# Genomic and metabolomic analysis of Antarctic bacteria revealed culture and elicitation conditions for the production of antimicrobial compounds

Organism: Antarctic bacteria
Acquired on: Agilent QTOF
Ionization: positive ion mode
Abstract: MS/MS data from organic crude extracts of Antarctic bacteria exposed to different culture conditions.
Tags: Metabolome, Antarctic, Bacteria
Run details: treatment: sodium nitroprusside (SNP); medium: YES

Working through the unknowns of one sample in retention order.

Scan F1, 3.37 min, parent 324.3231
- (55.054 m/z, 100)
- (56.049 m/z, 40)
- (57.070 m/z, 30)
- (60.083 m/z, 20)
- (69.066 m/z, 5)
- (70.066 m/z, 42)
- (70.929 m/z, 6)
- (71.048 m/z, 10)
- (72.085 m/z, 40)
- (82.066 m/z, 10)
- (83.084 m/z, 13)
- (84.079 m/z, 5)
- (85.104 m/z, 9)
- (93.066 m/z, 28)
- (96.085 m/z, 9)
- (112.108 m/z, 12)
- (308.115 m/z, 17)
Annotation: Tentative composition C21H42NO+. A better scan would help confirm this. (p = 0.74).
Chance of each structure for C21H41NO [M+H]+: 1-piperidin-1-ylhexadecan-1-one, CCCCCCCCCCCCCCCC(=O)N1CCCCC1: 24%; other: 76%
Assigned peaks: 83.084 = C6H11+; 82.066 = C5H8N+; 71.048 = C4H7O+; 70.066 = C4H8N+; 57.070 = C4H9+; 56.049 = C3H6N+; 55.054 = C4H7+

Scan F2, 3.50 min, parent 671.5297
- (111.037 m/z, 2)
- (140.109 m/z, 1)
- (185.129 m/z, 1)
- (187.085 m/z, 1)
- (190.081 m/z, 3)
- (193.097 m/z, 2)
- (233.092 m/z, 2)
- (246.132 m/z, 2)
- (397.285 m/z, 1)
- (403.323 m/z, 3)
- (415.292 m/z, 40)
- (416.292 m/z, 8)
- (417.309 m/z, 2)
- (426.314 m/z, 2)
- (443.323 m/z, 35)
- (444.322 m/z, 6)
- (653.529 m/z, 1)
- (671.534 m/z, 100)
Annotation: Tentative composition C39H72N2NaO5+. (p = 0.54).
Assigned peaks: 671.534 = C39H72N2NaO5+ (precursor); 443.323 = C25H44N2NaO3+; 426.314 = C22H45NNaO5+; 415.292 = C23H40N2NaO3+; 403.323 = C26H43O3+

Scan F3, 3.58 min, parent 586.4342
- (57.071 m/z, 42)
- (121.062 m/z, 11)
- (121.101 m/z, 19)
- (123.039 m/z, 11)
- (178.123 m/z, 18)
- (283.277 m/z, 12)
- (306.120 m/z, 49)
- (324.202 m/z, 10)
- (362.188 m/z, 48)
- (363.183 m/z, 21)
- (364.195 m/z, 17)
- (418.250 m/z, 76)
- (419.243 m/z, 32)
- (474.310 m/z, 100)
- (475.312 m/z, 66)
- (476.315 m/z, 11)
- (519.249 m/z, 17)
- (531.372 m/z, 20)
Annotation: Tentative composition C36H61NO3P+. A better scan would help confirm this.

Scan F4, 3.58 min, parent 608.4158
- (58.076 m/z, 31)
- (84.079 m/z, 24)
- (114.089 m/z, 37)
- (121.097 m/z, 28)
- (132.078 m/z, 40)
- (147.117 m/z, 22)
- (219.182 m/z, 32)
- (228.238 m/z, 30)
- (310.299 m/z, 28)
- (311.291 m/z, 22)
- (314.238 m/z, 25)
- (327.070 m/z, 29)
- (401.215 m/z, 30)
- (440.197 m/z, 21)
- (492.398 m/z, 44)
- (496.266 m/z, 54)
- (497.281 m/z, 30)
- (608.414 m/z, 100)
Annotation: Tentative composition C36H60NNaO3P+. Another ion of the same compound would help confirm this.

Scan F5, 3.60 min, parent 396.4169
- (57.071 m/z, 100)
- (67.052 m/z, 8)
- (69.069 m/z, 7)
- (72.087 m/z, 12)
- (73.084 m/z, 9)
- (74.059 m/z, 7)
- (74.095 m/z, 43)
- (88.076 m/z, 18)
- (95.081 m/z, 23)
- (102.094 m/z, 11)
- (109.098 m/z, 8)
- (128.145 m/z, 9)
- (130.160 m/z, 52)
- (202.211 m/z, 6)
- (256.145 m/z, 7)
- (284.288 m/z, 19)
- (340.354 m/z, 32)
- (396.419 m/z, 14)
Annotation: Likely formula C26H53NO ([M+H]+, ion C26H54NO+). A better scan would help confirm this. (p = 0.82).
Chance of each structure for C26H53NO [M+H]+: N,N-dibutyloctadecanamide, CCCCCCCCCCCCCCCCCC(=O)N(CCCC)CCCC: 28%; N,N-bis(2-methylpropyl)octadecanamide, CCCCCCCCCCCCCCCCCC(=O)N(CC(C)C)CC(C)C: 6%; other: 66%
Assigned peaks: 396.419 = C26H54NO+ (precursor); 340.354 = C22H46NO+ (C4H8 lost); 130.160 = C8H20N+; 88.076 = C4H10NO+; 74.095 = C4H12N+; 74.059 = C3H8NO+; 69.069 = C5H9+; 67.052 = C5H7+; 57.071 = C4H9+

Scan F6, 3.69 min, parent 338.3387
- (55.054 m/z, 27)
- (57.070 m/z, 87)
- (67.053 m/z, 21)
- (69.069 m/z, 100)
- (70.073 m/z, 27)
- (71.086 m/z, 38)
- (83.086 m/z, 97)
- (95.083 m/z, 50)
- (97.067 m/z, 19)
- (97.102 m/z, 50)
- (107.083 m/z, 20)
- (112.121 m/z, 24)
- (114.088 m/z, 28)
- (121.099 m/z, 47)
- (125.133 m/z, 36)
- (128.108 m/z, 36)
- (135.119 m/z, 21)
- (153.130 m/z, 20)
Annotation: A weak lead: FA 22:1 amide, C22H43NO, [M+H]+. (p = 0.55).
Assigned peaks: 125.133 = C9H17+; 121.099 = C9H13+; 97.102 = C7H13+; 83.086 = C6H11+; 71.086 = C5H11+; 69.069 = C5H9+; 67.053 = C5H7+; 57.070 = C4H9+; 55.054 = C4H7+

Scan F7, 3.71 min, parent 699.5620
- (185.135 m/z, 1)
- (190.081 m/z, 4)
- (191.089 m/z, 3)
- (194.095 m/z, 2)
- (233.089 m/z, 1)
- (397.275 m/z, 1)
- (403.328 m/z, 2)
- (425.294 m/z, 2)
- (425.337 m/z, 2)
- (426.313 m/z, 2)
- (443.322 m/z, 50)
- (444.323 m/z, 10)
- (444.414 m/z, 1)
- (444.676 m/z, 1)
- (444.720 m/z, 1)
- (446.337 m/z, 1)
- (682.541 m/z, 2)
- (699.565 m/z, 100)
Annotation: Tentative composition C43H75N2O5+. (p = 0.57).
Assigned peaks: 699.565 = C43H75N2O5+ (precursor); 682.541 = C43H72NO5+ (NH3 lost); 443.322 = C27H43N2O3+

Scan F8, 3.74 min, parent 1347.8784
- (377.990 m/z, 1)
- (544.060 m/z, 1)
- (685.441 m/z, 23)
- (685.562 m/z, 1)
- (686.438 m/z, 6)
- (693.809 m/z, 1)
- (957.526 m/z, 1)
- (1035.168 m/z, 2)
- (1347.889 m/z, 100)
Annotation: Composition C84H126NaO8P2+; not identified further. Another ion of the same compound would help confirm this.

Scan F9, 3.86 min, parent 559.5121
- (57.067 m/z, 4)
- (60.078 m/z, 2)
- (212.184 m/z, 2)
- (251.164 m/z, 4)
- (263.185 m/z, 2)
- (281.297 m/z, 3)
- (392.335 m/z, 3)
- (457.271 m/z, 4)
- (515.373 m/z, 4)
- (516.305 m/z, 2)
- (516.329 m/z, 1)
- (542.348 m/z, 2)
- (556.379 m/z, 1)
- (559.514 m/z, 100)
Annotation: Composition C34H68N2NaO2+; not identified further. Another ion of the same compound would help confirm this.

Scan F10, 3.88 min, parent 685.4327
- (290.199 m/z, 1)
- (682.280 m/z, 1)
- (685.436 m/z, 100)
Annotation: Composition C42H63NaO4P+; not identified further. Another ion of the same compound would help confirm this.

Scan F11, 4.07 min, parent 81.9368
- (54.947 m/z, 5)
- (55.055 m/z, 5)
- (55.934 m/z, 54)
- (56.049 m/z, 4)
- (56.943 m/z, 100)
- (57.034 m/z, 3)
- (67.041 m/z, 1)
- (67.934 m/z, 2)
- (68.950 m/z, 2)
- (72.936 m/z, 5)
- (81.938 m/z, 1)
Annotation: Likely inorganic or metal-containing ion. (p = 0.80)

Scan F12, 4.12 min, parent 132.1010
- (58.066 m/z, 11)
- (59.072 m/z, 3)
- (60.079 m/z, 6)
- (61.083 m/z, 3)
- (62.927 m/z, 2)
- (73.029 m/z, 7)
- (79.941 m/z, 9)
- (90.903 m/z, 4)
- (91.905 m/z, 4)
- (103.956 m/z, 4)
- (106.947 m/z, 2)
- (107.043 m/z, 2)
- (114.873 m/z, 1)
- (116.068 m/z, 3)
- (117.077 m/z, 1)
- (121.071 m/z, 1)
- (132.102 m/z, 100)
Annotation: Likely formula C6H13NO2 ([M+H]+, ion C6H14NO2+).
